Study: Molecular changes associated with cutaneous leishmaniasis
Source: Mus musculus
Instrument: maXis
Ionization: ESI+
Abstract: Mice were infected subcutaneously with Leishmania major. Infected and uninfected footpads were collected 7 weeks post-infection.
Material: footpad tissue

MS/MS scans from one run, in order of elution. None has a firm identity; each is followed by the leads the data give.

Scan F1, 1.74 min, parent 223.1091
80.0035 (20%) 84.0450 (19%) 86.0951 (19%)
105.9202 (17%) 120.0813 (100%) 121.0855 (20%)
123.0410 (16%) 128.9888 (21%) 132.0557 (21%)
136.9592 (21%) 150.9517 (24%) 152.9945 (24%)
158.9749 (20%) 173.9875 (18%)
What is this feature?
Ion formula probably C11H15N2O3+. Some main peaks are unassigned, so the spectrum may be mixed.

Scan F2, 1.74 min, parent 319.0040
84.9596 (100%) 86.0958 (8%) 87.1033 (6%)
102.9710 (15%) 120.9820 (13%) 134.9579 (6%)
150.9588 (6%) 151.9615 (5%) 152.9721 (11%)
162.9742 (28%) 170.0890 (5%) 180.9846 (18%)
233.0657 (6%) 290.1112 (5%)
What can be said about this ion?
Reads as inorganic or metal-containing ion. This scan alone may not settle the call. Confidence 0.53.

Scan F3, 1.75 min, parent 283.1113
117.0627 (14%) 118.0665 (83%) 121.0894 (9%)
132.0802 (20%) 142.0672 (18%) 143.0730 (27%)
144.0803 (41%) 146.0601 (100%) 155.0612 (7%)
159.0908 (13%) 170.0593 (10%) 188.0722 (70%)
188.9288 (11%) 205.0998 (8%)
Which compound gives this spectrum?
Candidate ion formulas, none certain: C13H19N2O3S+, score 0.60; C16H15N2O3+, score 0.10. If right, neutral C13H18N2O3S, [M+H]+. Under C13H19N2O3S+: fragments: 170.0593 C11H8NO+, 159.0908 C10H11N2+, 155.0612 C10H7N2+, 146.0601 C9H8NO+, 144.0803 C10H10N+, 132.0802 C9H10N+, 118.0665 C8H8N+.

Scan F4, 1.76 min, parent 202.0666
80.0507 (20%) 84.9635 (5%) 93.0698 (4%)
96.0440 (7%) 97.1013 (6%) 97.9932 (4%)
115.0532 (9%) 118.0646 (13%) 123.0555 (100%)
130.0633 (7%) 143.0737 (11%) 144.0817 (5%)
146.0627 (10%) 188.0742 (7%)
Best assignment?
Small ions: 80.0507 C5H6N+.

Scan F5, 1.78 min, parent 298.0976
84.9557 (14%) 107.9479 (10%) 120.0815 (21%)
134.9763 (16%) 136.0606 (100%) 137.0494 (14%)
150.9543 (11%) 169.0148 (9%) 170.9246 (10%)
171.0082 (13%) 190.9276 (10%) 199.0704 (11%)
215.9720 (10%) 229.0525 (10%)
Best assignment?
[M+H]+ of C11H15N5O3S; a weak lead is 5'-methylthioadenosine, CSCC1OC(n2cnc3c(N)ncnc32)C(O)C1O or something close to it. Confidence 0.56.
Fragment ions: 120.0815 = C8H10N+ | 136.0606 = C5H6N5+
Chance of each structure for C11H15N5O3S [M+H]+: 35% 5'-methylthioadenosine, CSCC1OC(n2cnc3c(N)ncnc32)C(O)C1O | 65% none of these

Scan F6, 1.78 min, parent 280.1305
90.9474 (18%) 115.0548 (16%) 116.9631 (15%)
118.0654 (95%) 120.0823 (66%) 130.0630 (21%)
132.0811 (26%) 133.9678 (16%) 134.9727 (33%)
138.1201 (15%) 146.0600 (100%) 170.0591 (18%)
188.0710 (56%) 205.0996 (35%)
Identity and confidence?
Losses from the precursor: C2H5NO2 to 205.0996. Candidate ion formulas, none certain: C11H23NO5P+, score 0.23; C13H18N3O4+, score 0.10.

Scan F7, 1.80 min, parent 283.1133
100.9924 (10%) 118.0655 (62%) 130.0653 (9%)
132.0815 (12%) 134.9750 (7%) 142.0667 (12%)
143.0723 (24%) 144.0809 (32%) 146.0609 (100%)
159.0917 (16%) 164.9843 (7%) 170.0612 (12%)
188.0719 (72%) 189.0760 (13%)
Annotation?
No annotation.

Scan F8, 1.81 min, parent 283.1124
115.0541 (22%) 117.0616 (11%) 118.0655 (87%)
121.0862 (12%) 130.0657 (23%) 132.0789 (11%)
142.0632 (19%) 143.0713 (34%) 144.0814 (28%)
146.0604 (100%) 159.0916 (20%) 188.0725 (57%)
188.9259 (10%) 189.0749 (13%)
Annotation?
Candidate ion formulas, none certain: C13H19N2O3S+, score 0.13.

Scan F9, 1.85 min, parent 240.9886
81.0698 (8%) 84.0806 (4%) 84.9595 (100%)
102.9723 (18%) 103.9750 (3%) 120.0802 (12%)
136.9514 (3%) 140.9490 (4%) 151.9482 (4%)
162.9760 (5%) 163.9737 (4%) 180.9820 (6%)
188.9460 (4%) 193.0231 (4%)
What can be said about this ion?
Reads as inorganic or metal-containing ion. Confidence 0.80.

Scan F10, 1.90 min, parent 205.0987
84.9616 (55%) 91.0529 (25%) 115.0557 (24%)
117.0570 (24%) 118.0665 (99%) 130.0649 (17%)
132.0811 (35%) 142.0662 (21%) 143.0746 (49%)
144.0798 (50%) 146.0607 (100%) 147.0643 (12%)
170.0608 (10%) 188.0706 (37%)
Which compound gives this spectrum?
[M+H]+ of C11H12N2O2; best candidate, uncertain: Tryptophan, NC(Cc1c[nH]c2ccccc12)C(=O)O. Class: Indoles and derivatives. Confidence 0.69.
Fragment ions: 91.0529 = C7H7+ | 115.0557 = C9H7+ loss of C2H6N2O2 | 118.0665 = C8H8N+ loss of C3H5NO2 | 130.0649 = C9H8N+ loss of C2H5NO2 | 132.0811 = C9H10N+ loss of C2H3NO2 | 142.0662 = C10H8N+ loss of CH5NO2 | 144.0798 = C10H10N+ loss of CH3NO2 | 146.0607 = C9H8NO+ loss of C2H5NO | 170.0608 = C11H8NO+ loss of H2O + NH3 | 188.0706 = C11H10NO2+ loss of NH3
Chance of each structure for C11H12N2O2 [M+H]+: 69% Tryptophan, NC(Cc1c[nH]c2ccccc12)C(=O)O | 31% none of these

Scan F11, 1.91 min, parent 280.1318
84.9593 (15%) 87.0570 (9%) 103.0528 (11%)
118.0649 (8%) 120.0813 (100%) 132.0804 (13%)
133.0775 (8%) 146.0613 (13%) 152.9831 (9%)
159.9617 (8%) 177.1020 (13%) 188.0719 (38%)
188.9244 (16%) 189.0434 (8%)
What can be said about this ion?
Small ions: 87.0570 C3H7N2O+.

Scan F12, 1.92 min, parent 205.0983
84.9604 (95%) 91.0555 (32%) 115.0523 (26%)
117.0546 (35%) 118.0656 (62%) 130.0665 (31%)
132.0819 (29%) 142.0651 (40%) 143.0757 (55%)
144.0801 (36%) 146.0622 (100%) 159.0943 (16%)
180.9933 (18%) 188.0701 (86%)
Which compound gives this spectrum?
Ion C11H13N2O2+, likely [M+H]+ of C11H12N2O2; structure open. Class: Indoles and derivatives. Confidence 0.90.
Fragment ions: 91.0555 = C7H7+ | 118.0656 = C8H8N+ loss of C3H5NO2 | 130.0665 = C9H8N+ loss of C2H5NO2 | 132.0819 = C9H10N+ loss of C2H3NO2 | 142.0651 = C10H8N+ loss of CH5NO2 | 144.0801 = C10H10N+ loss of CH3NO2 | 146.0622 = C9H8NO+ loss of C2H5NO | 188.0701 = C11H10NO2+ loss of NH3
Chance of each structure for C11H12N2O2 [M+H]+: 35% Tryptophan, NC(Cc1c[nH]c2ccccc12)C(=O)O | 3% 2-amino-3-(1H-indol-4-yl)propanoic acid, NC(Cc1cccc2[nH]ccc12)C(=O)O | 62% none of these

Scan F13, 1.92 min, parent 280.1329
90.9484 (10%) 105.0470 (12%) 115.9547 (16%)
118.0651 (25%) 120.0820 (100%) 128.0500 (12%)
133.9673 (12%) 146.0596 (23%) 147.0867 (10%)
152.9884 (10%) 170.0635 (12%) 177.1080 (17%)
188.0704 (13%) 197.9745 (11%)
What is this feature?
Candidate ion formulas, none certain: C10H22N3O4S+, score 0.11.

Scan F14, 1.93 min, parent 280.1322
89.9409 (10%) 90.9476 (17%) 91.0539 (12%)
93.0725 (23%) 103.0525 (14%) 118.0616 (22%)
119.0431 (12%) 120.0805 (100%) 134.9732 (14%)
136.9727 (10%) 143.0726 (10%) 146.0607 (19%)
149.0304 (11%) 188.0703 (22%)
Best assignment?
Unassigned.

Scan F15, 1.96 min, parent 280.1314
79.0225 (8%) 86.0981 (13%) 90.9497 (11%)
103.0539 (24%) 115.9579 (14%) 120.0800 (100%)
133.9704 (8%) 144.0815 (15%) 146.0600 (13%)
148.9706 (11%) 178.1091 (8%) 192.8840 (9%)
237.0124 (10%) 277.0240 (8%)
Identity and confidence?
Small ions: 86.0981 C5H12N+.
